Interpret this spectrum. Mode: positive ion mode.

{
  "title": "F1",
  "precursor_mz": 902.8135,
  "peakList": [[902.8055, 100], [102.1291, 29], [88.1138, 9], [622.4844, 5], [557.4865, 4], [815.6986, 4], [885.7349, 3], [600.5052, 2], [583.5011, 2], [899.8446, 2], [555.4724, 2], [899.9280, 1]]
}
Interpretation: Ion formula probably C57H108NO6+. This scan alone may not settle the call. RT = 9.9 min

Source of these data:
Organism: Mus musculus
Sample: material: kidney; health: diabetic; enos background: +/+; genotype: db/db
Dataset: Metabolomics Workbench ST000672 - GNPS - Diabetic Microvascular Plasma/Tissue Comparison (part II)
Tags: Metabolomics Workbench, ST000672, MS analysis
